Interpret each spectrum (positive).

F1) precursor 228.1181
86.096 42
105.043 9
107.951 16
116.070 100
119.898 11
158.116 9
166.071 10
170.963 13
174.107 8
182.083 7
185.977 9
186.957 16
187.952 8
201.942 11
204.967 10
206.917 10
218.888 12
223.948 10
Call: By mass alone: 116.070 C5H10NO2+, 86.096 C5H12N+. Possible markers: 86.096 (leucine or isoleucine immonium). Eluted at 116 s.

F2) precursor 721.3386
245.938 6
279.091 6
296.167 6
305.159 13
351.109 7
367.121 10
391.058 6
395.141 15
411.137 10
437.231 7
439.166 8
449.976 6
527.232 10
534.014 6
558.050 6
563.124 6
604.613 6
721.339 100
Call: Best ion formula, uncertain: C43H46N4NaO5+. Another ion of the same compound would help confirm this. Confidence 0.65. Eluted at 161 s.

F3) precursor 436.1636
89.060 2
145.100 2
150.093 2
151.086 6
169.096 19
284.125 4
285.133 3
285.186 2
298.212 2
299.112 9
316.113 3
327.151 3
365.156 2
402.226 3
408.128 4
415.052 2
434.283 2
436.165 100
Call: Mass differences fit C2H4 to 408.128. By mass alone: 89.060 C4H9O2+. Eluted at 210 s.

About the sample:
Source: Homo sapiens
Instrument: maXis
Study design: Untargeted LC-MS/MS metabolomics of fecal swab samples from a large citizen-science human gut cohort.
Material: feces
Clinical group: unhealthy (not otherwise specified)
Extract: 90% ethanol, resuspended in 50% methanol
Title: AmericanGut3K dataset
Keywords: Fecal
